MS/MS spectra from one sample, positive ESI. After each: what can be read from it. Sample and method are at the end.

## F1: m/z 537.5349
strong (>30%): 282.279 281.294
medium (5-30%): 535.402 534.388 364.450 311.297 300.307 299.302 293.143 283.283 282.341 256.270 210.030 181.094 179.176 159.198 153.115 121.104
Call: Tentative composition C34H69N2O2+. tR 642 s.
Assigned peaks: 281.294 = C18H37N2+; 282.279 = C18H36NO+; 311.297 = C20H39O2+
Structure candidates for C34H68N2O2 [M+H]+, most likely first: N-[2-(hexadecanoylamino)ethyl]hexadecanamide, CCCCCCCCCCCCCCCC(=O)NCCNC(=O)CCCCCCCCCCCCCCC 0.20; 2-hexyl-N-[2-(2-hexyldecanoylamino)ethyl]decanamide, CCCCCCCCC(CCCCCC)C(=O)NCCNC(=O)C(CCCCCC)CCCCCCCC 0.03; none of these 0.77

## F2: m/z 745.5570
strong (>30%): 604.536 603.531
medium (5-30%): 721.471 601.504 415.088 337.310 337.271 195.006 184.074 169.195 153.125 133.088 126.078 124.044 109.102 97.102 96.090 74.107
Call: Neutral losses: C2H8NO4P to 604.536. Small ions: 169.195 C12H25+, 109.102 C8H13+, 97.102 C7H13+. Formula: undetermined. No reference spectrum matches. tR 796 s.

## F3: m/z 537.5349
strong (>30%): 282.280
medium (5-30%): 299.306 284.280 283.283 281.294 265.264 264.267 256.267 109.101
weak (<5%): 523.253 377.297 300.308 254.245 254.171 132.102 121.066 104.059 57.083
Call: C34H69N2O2+; most likely C34H68N2O2 as [M+H]+. No structure assigned. tR 630 s.
Assigned peaks: 109.101 = C8H13+; 121.066 = C8H9O+; 264.267 = C18H34N+; 265.264 = C17H33N2+; 281.294 = C18H37N2+; 282.280 = C18H36NO+; 299.306 = C18H39N2O+
Structure candidates for C34H68N2O2 [M+H]+, most likely first: N-[2-(hexadecanoylamino)ethyl]hexadecanamide, CCCCCCCCCCCCCCCC(=O)NCCNC(=O)CCCCCCCCCCCCCCC 0.29; 2-hexyl-N-[2-(2-hexyldecanoylamino)ethyl]decanamide, CCCCCCCCC(CCCCCC)C(=O)NCCNC(=O)C(CCCCCC)CCCCCCCC 0.06; none of these 0.65

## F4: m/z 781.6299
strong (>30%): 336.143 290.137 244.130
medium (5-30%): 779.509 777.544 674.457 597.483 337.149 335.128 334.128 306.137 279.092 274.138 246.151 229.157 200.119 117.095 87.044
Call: Small ions: 87.044 C4H7O2+. Formula: undetermined. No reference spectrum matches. tR 743 s.

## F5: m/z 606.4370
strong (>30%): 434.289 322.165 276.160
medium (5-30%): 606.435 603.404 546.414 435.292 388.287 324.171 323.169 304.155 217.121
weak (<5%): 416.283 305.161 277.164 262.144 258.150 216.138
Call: Neutral losses: C2H4O2 to 546.414. Formula candidates: C35H60NO7+ (score 0.55, explains 88%). Assuming C35H60NO7+: assigned ions: 546.414 C33H56NO5+, 434.289 C25H40NO5+, 416.283 C25H38NO4+, 388.287 C24H38NO3+, 322.165 C17H24NO5+, 305.161 C14H25O7+, 304.155 C17H22NO4+, 276.160 C16H22NO3+, 258.150 C16H20NO2+, 217.121 C14H17O2+, 216.138 C14H18NO+. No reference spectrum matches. tR 607 s.

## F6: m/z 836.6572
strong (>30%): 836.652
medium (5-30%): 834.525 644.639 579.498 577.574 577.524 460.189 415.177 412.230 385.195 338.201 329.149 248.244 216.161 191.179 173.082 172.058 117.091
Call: Tentative composition C47H92NNaO7P+. This ion alone may not settle the call. tR 565 s.
Assigned peaks: 117.091 = C6H13O2+; 172.058 = C5H11NNaO4+; 173.082 = C8H13O4+; 191.179 = C14H23+; 216.161 = C11H22NO3+; 577.524 = C37H69O4+; 836.652 = precursor

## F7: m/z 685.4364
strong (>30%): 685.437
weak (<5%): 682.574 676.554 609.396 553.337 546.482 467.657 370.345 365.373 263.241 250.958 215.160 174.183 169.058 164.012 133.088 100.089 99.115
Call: Tentative composition C42H63NaO4P+. This ion alone may not settle the call. tR 773 s.

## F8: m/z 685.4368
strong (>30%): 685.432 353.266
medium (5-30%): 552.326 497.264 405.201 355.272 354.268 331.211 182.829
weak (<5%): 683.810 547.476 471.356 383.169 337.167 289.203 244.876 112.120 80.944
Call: Tentative composition C42H63NaO4P+. This ion alone may not settle the call. tR 502 s.

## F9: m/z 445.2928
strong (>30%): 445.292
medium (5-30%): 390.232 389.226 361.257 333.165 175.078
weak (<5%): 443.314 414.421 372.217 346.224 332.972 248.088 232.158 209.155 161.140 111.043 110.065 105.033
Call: Tentative composition C25H42NaO5+. This ion alone may not settle the call. tR 538 s.

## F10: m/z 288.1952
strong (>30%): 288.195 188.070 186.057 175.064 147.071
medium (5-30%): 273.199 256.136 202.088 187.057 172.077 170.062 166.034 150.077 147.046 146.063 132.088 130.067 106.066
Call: Tentative composition C18H26NO2+. tR 531 s.

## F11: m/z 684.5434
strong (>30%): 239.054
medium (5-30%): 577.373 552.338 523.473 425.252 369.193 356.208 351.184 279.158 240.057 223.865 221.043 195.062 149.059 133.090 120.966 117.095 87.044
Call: Small ions: 87.044 C4H7O2+. Formula: undetermined. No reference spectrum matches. tR 730 s.

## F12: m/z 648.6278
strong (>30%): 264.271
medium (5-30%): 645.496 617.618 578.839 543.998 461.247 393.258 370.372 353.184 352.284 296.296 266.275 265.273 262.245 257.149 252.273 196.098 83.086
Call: Tentative composition C42H82NO3+. Some main peaks are unassigned, so the spectrum may be mixed. tR 771 s.

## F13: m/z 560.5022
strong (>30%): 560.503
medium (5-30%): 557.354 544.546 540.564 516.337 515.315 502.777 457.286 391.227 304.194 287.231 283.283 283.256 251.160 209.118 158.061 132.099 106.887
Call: Ion formula C34H67NNaO3+; adduct and structure open. This ion alone may not settle the call. tR 751 s.

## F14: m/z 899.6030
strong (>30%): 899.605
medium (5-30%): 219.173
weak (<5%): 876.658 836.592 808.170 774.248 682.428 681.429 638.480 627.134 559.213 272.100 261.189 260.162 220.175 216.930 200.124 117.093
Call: Tentative composition C56H83O9+. This ion alone may not settle the call. tR 607 s.
Assigned peaks: 219.173 = C15H23O+; 899.605 = precursor

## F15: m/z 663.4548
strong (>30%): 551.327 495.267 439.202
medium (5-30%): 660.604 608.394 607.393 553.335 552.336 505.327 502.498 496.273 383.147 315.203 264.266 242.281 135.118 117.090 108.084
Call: Tentatively Tris(2,4-di-tert-butylphenyl)phosphate, CC(C)(C)c1ccc(OP(=O)(Oc2ccc(C(C)(C)C)cc2C(C)(C)C)Oc2ccc(C(C)(C)C)cc2C(C)(C)C)c(C(C)(C)C)c1 (C42H63O4P, [M+H]+). tR 539 s.

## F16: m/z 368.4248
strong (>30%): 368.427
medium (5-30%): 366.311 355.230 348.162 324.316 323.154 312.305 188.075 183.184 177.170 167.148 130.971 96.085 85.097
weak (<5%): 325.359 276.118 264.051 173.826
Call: Tentative composition C25H54N+. This scan alone may not settle the call. tR 599 s.

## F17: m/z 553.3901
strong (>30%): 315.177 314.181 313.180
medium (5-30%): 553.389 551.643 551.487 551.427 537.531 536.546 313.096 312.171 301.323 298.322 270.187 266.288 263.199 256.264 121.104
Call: Tentative composition C30H58NaO5S+. This scan alone may not settle the call. Some main peaks are unassigned, so the spectrum may be mixed. tR 653 s.

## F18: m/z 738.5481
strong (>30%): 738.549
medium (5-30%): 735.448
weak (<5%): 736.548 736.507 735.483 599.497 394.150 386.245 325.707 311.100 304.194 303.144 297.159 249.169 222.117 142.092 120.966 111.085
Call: Ion formula C40H77NNaO9+; adduct and structure open. This ion alone may not settle the call. tR 637 s.

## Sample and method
Source given for the study: Homo sapiens
Acquired on: maXis
Preparation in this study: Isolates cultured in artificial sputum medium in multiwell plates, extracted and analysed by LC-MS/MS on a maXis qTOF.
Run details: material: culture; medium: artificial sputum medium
Project: CF Strains ASM Media
